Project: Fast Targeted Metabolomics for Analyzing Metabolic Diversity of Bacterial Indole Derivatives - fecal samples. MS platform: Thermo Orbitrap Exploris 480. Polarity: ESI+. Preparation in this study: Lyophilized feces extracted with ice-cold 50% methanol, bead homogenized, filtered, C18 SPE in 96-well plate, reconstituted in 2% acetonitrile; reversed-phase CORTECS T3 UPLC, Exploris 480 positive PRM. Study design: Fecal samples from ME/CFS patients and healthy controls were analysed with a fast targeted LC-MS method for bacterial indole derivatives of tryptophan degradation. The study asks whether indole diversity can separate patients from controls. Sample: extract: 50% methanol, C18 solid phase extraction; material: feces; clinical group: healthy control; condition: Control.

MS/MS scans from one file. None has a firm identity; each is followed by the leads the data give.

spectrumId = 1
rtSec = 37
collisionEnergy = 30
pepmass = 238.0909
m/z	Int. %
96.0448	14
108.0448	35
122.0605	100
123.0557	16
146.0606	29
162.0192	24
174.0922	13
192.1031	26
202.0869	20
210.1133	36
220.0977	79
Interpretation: Small ions: 146.0606 C9H8NO+, 122.0605 C7H8NO+, 108.0448 C6H6NO+, 96.0448 C5H6NO+.

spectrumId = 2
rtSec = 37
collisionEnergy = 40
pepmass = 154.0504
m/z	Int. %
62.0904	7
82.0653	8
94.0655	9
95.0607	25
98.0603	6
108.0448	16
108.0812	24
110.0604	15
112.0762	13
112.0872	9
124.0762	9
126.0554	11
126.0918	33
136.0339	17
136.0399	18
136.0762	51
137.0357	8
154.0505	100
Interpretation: C7H8NO3+; most likely C7H7NO3 as [M+H]+. No structure assigned.

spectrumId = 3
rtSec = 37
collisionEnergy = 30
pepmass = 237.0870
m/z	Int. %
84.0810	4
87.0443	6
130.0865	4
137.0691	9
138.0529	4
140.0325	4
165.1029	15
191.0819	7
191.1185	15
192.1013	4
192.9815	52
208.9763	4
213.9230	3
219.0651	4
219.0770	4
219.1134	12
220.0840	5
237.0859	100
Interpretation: Ion formula probably C11H13N2O4+. The call may need more than this one scan.

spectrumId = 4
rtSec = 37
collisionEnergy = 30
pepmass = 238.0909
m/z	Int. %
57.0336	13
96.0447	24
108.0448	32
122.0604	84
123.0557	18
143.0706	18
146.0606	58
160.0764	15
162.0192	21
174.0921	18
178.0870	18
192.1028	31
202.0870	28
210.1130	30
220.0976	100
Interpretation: Small ions: 146.0606 C9H8NO+, 122.0604 C7H8NO+, 108.0448 C6H6NO+, 96.0447 C5H6NO+, 57.0336 C3H5O+.

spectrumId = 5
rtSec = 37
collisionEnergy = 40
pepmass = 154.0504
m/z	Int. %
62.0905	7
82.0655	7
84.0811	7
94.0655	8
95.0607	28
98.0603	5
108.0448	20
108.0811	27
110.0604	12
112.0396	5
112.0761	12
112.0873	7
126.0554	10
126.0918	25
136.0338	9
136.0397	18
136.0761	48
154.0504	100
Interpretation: C7H8NO3+; most likely C7H7NO3 as [M+H]+. No structure assigned.

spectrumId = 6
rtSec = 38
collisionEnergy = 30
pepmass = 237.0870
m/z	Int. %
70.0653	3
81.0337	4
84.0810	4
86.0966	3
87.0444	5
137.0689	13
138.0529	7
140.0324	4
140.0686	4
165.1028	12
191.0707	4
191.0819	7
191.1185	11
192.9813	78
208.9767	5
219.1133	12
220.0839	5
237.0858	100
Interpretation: Small ions: 165.1028 C9H13N2O+, 87.0444 C4H7O2+, 84.0810 C5H10N+, 81.0337 C5H5O+.

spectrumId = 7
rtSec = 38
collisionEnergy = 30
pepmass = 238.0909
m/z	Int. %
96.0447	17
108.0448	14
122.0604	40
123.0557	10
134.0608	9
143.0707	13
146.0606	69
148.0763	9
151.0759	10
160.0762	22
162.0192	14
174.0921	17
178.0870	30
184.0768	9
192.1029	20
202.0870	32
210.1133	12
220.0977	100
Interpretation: Small ions: 160.0762 C10H10NO+, 146.0606 C9H8NO+, 122.0604 C7H8NO+, 108.0448 C6H6NO+, 96.0447 C5H6NO+.

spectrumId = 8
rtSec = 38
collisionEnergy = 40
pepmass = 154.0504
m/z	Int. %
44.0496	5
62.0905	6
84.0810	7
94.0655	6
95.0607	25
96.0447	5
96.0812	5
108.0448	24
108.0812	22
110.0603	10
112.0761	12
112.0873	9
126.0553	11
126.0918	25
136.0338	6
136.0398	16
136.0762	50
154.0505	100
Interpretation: C7H8NO3+; most likely C7H7NO3 as [M+H]+. No structure assigned.
